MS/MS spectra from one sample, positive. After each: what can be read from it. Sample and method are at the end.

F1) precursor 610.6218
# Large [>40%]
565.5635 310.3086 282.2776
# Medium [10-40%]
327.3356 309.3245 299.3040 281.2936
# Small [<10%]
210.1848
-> Precursor loses C2H7N to 565.5635. Candidate ion formulas, none certain: C38H80N3O2+ 0.87. Top candidate: [M+H]+ of C38H79N3O2. tR 673 s.

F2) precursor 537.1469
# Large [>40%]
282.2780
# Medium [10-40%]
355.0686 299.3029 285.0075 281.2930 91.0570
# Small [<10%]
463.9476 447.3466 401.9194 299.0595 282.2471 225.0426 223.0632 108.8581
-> Likely siloxane background ion. Confidence 0.95. tR 671 s.

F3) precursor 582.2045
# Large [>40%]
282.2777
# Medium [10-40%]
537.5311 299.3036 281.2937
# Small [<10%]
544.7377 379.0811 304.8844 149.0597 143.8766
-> Likely siloxane background ion. A better scan would help confirm this. Confidence 0.93. tR 671 s.

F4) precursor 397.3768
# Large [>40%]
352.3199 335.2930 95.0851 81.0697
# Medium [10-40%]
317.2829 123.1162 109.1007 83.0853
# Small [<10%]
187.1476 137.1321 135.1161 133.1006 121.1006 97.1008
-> Precursor loses C2H7N to 352.3199. Candidate ion formulas, none certain: C24H49N2O2+ 0.34. tR 660 s.

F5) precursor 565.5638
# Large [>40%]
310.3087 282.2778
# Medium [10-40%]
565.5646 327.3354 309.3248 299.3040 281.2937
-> Main product ions: 327.3354 C20H43N2O+, 310.3087 C20H40NO+, 309.3248 C20H41N2+, 299.3040 C18H39N2O+, 282.2778 C18H36NO+, 281.2937 C18H37N2+. Likely N-[2-(hexadecanoylamino)ethyl]octadecanamide, CCCCCCCCCCCCCCCCCC(=O)NCCNC(=O)CCCCCCCCCCCCCCC or a close isomer (C36H72N2O2, [M+H]+). Class: Fatty Acyls. Confidence 0.73. tR 670 s.
Chance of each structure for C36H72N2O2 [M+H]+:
- N-[2-(hexadecanoylamino)ethyl]octadecanamide, CCCCCCCCCCCCCCCCCC(=O)NCCNC(=O)CCCCCCCCCCCCCCC 0.73
- something else 0.27

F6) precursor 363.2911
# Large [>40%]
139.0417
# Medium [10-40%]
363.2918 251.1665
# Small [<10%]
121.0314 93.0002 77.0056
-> Candidate ion formulas, none certain: C20H43O3S+ 0.80. Top candidate: [M+H]+ of C20H42O3S. Assuming C20H43O3S+: assigned ions: 251.1665 C12H27O3S+, 139.0417 C4H11O3S+, 93.0002 C2H5O2S+, 77.0056 C2H5OS+. tR 677 s.

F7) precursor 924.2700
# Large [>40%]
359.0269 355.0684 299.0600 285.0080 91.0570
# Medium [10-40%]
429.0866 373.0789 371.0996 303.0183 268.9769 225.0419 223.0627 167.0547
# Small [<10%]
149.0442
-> Likely siloxane background ion. Confidence 0.95. tR 675 s.

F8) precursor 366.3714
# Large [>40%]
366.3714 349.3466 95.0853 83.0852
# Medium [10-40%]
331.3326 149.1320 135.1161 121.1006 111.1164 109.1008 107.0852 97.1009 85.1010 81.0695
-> Ion C24H48NO+, likely [M+H]+ of C24H47NO; structure open. Class: Fatty Acyls. Confidence 0.92. tR 678 s.

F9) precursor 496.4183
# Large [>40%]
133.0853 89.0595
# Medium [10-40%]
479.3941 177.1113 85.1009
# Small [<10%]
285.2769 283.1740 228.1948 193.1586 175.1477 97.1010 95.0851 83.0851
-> Tentatively 3,6,9,12,15,18-Hexaoxadotriacontan-1-ol, CCCCCCCCCCCCCCOCCOCCOCCOCCOCCOCCO or a related isomer (C26H54O7, [M+NH4]+). Class: Organooxygen compounds. Confidence 0.56. tR 678 s.
Chance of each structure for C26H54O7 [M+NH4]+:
- 3,6,9,12,15,18-Hexaoxadotriacontan-1-ol, CCCCCCCCCCCCCCOCCOCCOCCOCCOCCOCCO 0.56
- something else 0.44

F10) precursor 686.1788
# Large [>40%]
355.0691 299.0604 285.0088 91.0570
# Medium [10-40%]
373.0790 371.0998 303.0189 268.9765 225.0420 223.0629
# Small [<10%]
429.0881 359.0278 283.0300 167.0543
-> Likely siloxane background ion. Confidence 0.95. tR 661 s.

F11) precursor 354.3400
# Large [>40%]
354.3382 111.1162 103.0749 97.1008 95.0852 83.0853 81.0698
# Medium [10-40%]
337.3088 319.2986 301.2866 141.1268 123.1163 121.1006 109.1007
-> No annotation. tR 670 s.

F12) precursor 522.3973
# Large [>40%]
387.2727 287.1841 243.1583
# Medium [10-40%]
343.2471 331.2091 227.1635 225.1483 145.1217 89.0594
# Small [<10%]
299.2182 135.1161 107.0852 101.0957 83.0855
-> Ion formula probably C27H56NO8+. Confidence 0.84. tR 661 s.
Chance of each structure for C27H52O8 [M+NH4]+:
- bis[2-(2-butoxyethoxy)ethyl] undecanedioate, CCCCOCCOCCOC(=O)CCCCCCCCCC(=O)OCCOCCOCCCC 0.11
- something else 0.89

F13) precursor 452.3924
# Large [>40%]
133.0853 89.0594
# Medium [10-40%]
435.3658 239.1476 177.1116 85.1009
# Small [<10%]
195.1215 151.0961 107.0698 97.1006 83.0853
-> Precursor loses NH3 to 435.3658. Likely CCCCCCCCCCCCCCOCCOCCOCCOCCOCCO or a close isomer (C24H50O6, [M+NH4]+). Class: Organooxygen compounds. Confidence 0.73. tR 679 s.
Chance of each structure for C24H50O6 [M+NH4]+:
- CCCCCCCCCCCCCCOCCOCCOCCOCCOCCO 0.73
- something else 0.27

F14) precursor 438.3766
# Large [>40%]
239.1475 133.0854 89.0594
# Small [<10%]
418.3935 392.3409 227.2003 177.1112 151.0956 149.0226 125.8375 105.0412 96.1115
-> Ion C23H52NO6+, likely [M+NH4]+ of C23H48O6; structure open. Class: Organooxygen compounds. Confidence 0.88. tR 663 s.
Chance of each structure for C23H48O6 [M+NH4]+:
- 2-[2-[2-[2-(2-tridecoxyethoxy)ethoxy]ethoxy]ethoxy]ethanol, CCCCCCCCCCCCCOCCOCCOCCOCCOCCO 0.13
- CCCCCCCCCCCC(C)OCCOCCOCCOCCOCCO (in silico) 0.08
- CCCCCCCC(CCCCC)OCCOCCOCCOCCOCCO 0.03
- something else 0.76

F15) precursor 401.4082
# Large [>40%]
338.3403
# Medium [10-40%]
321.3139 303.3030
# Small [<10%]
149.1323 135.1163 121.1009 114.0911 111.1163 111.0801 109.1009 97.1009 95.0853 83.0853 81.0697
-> Fragments: 338.3403 C22H44NO+, 97.1009 C7H13+, 83.0853 C6H11+. Ion formula probably C24H53N2O2+. Confidence 0.51. tR 669 s.

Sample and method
Source given for the study: environmental samples
Instrument: Q Exactive
Method: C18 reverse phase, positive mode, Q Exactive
Extract: solid phase extraction (PPL), methanol
Material: soil dissolved organic matter
Study: Soil DOM
Tags: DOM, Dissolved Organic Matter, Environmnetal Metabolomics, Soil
